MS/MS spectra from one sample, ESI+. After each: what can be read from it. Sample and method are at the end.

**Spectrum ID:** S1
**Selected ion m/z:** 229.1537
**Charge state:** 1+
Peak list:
58.0645 [8](C3H8N+)  59.0723 [2]  60.0801 [11](C3H10N+)  70.0644 [45](C4H8N+)
96.0799 [1]  114.0540 [6](C5H8NO2+)  114.0903 [2](C6H12NO+)  124.0747 [5](C7H10NO+)
142.0852 [45](C7H12NO2+ (loss of C4H9NO))  170.0802 [3](C8H12NO3+ (loss of C3H9N))  229.1537 [100](C11H21N2O3+ (precursor))
Result: [M]+ of C11H21N2O3; best candidate, uncertain: Tmap, CC(C(=O)N1CCCC1C(=O)[O-])[N+](C)(C)C. Class: Carboxylic acids and derivatives. Retention time: 2.5 min.
Ranked candidates for C11H20N2O3 [M]+: Tmap, CC(C(=O)N1CCCC1C(=O)[O-])[N+](C)(C)C (0.70); something else (0.30)

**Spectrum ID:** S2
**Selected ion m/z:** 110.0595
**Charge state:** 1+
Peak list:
53.0381 [4](C4H5+ (loss of C2H3NO))  54.0334 [5](C3H4N+ (loss of C3H4O))  54.0415 [2]  55.0286 [46]
55.0538 [10](C4H7+ (loss of C2HNO))  56.0491 [3](C3H6N+ (loss of C3H2O))  56.9643 [3]  59.9298 [3]
65.0380 [23](C5H5+ (loss of CH3NO))  67.0410 [23]  67.0536 [5](C5H7+ (loss of HNCO))  68.0489 [4](C4H6N+ (loss of C2H2O))
68.0571 [3]  69.0695 [1]  80.0488 [9](C5H6N+ (loss of CH2O))  80.0566 [1]
81.0567 [2]  82.0392 [17]  82.0644 [37](C5H8N+ (loss of CO))  83.0596 [3]
92.0488 [10](C6H6N+ (loss of H2O))  93.0442 [2]  110.0592 [100](C6H8NO+ (precursor))
Result: Ion C6H8NO+, likely [M+H]+ of C6H7NO; structure open. Retention time: 2.5 min.

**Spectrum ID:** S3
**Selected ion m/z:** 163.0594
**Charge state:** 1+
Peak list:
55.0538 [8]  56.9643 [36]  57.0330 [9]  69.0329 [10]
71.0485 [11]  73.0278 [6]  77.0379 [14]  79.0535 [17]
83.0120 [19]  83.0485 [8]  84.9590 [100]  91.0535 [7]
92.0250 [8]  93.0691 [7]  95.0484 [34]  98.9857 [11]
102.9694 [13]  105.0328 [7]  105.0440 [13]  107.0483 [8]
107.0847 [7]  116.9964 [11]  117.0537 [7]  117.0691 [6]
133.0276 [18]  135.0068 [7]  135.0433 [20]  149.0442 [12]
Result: Ion formula probably C6H11O5+. Much of the strong signal is not assigned to this ion. Retention time: 2.5 min.

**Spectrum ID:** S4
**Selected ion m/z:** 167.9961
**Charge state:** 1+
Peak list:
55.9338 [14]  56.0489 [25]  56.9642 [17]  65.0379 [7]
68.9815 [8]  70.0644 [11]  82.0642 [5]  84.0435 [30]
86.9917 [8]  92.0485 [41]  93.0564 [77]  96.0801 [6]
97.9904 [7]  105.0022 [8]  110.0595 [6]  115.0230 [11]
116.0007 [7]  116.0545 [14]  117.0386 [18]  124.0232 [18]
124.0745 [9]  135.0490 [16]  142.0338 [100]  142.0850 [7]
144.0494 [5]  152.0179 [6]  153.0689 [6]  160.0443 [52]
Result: Unknown. Retention time: 2.5 min.

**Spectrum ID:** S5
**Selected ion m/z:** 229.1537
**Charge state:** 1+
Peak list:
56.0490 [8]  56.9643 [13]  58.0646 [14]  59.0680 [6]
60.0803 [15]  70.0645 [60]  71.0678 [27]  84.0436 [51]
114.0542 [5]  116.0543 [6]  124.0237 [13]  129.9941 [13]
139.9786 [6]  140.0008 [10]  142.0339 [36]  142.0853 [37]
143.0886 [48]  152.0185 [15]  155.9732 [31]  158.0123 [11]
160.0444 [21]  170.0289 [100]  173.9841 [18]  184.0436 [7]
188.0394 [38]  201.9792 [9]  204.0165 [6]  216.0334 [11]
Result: Ion formula probably C11H21N2O3+. A better scan would help confirm this. Much of the strong signal is not assigned to this ion. Retention time: 2.5 min.

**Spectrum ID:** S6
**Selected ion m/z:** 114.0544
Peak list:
55.0174 [33](C3H3O+ (loss of C2H5NO))  55.0537 [9](C4H7+ (loss of CHNO2))  56.0489 [4](C3H6N+ (loss of C2H2O2))  56.9644 [4]
57.0695 [4]  58.0283 [7](C2H4NO+ (loss of C3H4O))  58.0646 [9](C3H8N+ (loss of C2O2))  60.0438 [4](C2H6NO+ (loss of C3H2O))
68.0489 [89](C4H6N+ (loss of CH2O2))  69.0330 [6](C4H5O+ (loss of CH3NO))  69.0692 [13]  70.0283 [6](C3H4NO+ (loss of C2H4O))
70.0645 [15](C4H8N+ (loss of CO2))  71.0315 [18]  72.0437 [32](C3H6NO+ (loss of C2H2O))  79.0533 [11]
84.0799 [5]  86.0592 [33](C4H8NO+ (loss of CO))  86.0705 [37]  86.0959 [6]
96.0436 [10](C5H6NO+ (loss of H2O))  96.0799 [8]  97.0107 [11]  97.0272 [3]
97.0642 [3]  104.0810 [4]  114.0541 [100](C5H8NO2+ (precursor))
Result: Ion C5H8NO2+, likely [M+H]+ of C5H7NO2; structure open. Retention time: 2.5 min.

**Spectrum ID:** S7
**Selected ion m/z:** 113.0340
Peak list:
56.9643 [6]  57.0330 [3]  67.0173 [4]  67.0536 [9]
68.0125 [6](C3H2NO+ (loss of CH3NO))  70.0281 [100](C3H4NO+ (loss of HNCO))  71.0485 [4]  95.0120 [4]
95.0231 [7](C4H3N2O+ (loss of H2O))  96.0072 [62](C4H2NO2+ (loss of NH3))  99.0025 [3]  113.0336 [79](C4H5N2O2+ (precursor))
Result: [M+H]+ of C4H4N2O2; best candidate, uncertain: Uracil, O=c1cc[nH]c(=O)[nH]1. Class: Diazines. Retention time: 2.6 min.
Ranked candidates for C4H4N2O2 [M+H]+: Uracil, O=c1cc[nH]c(=O)[nH]1 (0.61); something else (0.39)

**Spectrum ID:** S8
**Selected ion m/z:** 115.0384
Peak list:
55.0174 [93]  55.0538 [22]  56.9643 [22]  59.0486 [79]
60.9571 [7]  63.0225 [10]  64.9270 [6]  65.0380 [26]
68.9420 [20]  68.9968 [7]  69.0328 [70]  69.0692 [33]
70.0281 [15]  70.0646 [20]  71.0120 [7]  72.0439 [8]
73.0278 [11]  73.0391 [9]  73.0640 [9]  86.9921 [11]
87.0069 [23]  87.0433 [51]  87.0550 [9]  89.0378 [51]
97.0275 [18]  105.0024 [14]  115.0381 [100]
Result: Losses from the precursor: CO to 87.0433, C2H4 to 87.0069, CH2O2 to 69.0328, C2H4O2 to 55.0174. Low-mass fragments fit 97.0275 C5H5O2+, 87.0433 C4H7O2+, 87.0069 C3H3O3+, 73.0391 C2H5N2O+, 73.0278 C3H5O2+, 71.0120 C3H3O2+, 70.0281 C3H4NO+, 69.0328 C4H5O+, 65.0380 C5H5+, 63.0225 C5H3+, 59.0486 C3H7O+, 55.0538 C4H7+, 55.0174 C3H3O+. Retention time: 2.6 min.

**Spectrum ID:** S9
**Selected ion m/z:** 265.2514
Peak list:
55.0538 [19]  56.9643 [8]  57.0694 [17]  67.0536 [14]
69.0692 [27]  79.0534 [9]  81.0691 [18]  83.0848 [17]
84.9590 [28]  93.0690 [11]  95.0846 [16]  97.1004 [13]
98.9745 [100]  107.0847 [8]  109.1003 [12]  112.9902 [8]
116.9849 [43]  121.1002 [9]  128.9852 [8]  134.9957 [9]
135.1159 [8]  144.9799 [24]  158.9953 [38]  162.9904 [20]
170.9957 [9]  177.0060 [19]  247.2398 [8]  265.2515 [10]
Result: Composition C18H33O+; not identified further. Much of the strong signal is not assigned to this ion. Retention time: 2.6 min.

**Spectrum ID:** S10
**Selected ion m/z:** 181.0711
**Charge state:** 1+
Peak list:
55.0538 [6](C4H7+)  56.9643 [12]  67.0285 [7](C3H3N2+)  69.0441 [7](C3H5N2+)
79.0535 [9]  81.0695 [4]  84.9591 [34]  93.0692 [6]
98.9859 [5]  102.9696 [6]  107.0848 [4]  108.0550 [7](C5H6N3+ (loss of C2H3NO2))
110.0707 [5](C5H8N3+ (loss of C2HNO2))  121.0271 [4]  121.1006 [5]  124.0499 [31](C5H6N3O+ (loss of C2H3NO))
135.0659 [5](C6H7N4+ (loss of CH2O2))  137.0816 [12](C6H9N4+ (loss of CO2))  138.0655 [9](C6H8N3O+ (loss of HNCO))  142.0609 [6](C5H8N3O2+ (loss of C2HN))
149.0228 [27]  149.0443 [14](C6H5N4O+ (loss of CH4O))  152.0611 [5]  163.0385 [14]
163.0608 [8](C7H7N4O+ (loss of H2O))  166.9458 [6]  167.0550 [28](C6H7N4O2+ (loss of CH2))  181.0711 [100](C7H9N4O2+ (precursor))
Result: Ion C7H9N4O2+, likely [M+H]+ of C7H8N4O2; structure open. Class: Imidazopyrimidines. Retention time: 2.6 min.
Ranked candidates for C7H8N4O2 [M+H]+: Paraxanthine, Cn1c(O)nc2ncn(C)c2c1=O (0.22); Theophylline, Cn1c(=O)c2[nH]cnc2n(C)c1=O (0.15); Theobromine, Cn1cnc2c1c(=O)[nH]c(=O)n2C (0.05); something else (0.58)

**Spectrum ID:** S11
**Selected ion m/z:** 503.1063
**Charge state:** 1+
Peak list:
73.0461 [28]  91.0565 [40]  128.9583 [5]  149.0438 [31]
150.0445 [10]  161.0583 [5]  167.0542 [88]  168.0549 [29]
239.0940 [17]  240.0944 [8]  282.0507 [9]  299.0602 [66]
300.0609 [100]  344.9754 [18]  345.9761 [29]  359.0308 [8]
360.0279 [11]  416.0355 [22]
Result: Reads as siloxane background ion. Retention time: 2.6 min.

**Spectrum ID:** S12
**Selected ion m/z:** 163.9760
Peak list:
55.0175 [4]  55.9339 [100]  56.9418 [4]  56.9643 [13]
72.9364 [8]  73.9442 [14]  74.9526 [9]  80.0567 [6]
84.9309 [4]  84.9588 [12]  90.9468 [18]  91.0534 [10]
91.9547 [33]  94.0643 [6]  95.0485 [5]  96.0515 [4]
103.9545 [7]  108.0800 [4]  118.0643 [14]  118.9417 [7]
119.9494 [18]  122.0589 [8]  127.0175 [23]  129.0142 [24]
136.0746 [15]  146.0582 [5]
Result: Probably not a sample metabolite as such: iron adduct ion, FeC3H8O4+. Retention time: 2.6 min.

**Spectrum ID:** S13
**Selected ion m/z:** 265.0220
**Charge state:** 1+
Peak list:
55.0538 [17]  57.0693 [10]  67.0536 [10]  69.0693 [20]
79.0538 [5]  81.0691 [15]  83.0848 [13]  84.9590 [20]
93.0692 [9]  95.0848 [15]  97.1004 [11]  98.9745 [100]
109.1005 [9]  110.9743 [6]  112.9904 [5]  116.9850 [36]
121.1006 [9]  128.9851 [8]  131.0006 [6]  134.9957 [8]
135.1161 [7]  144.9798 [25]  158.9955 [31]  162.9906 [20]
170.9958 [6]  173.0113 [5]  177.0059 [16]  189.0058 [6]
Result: Probably not a sample metabolite as such: calcium adduct ion, CaC7H13O8+. A better scan would help confirm this. Retention time: 2.6 min.

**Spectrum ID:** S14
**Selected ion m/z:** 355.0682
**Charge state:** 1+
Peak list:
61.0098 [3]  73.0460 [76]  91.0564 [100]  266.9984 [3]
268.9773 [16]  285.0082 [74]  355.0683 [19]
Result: Reads as siloxane background ion. Retention time: 2.6 min.

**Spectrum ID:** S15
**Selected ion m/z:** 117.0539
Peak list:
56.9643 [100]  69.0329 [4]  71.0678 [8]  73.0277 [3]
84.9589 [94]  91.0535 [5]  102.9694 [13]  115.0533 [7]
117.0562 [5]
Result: Ion formula probably C5H9O3+. The call may need more than this one scan. Much of the strong signal is not assigned to this ion. Retention time: 2.6 min.

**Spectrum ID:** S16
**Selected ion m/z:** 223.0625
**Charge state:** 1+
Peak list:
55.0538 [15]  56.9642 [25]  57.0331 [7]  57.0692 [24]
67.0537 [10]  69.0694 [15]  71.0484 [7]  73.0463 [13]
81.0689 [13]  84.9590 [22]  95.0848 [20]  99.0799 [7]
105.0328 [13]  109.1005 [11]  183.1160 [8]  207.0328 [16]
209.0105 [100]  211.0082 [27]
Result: Low-mass fragments fit 99.0799 C6H11O+, 95.0848 C7H11+, 81.0689 C6H9+, 71.0484 C4H7O+, 69.0694 C5H9+, 67.0537 C5H7+, 57.0692 C4H9+, 57.0331 C3H5O+, 55.0538 C4H7+. Retention time: 2.6 min.

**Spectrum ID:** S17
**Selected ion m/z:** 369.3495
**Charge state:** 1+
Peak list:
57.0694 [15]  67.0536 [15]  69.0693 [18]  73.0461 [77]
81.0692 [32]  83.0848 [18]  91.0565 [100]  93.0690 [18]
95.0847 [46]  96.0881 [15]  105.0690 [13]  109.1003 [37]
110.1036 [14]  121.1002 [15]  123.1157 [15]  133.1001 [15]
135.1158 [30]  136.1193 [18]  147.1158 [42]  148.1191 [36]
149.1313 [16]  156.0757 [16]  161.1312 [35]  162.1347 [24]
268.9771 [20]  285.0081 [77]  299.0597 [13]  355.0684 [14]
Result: Composition C27H45+; not identified further. A better scan would help confirm this. Much of the strong signal is not assigned to this ion. Retention time: 2.6 min.

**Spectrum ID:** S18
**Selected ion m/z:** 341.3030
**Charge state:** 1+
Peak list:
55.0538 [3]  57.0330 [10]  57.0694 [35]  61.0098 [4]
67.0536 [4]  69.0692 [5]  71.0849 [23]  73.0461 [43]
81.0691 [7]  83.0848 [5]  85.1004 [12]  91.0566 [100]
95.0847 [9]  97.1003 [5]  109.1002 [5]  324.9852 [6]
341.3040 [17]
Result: Composition C21H41O3+; not identified further. Much of the strong signal is not assigned to this ion. Retention time: 2.6 min.

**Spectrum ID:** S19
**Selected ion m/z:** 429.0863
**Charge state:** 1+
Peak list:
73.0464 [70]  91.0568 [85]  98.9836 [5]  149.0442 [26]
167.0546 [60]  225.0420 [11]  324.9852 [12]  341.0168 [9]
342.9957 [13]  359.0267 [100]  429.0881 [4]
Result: Reads as siloxane background ion. Retention time: 2.6 min.

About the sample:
Organism or sample type: Homo sapiens
Instrument: Orbitrap Fusion Lumos
Study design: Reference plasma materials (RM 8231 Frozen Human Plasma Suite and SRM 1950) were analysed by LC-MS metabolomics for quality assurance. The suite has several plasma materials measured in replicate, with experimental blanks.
Material: plasma (NIST RM 8231 suite)
Method: C18 HSS T3, positive mode
Extract: cold ethanol protein precipitation
Group: suite 3 material A
Study: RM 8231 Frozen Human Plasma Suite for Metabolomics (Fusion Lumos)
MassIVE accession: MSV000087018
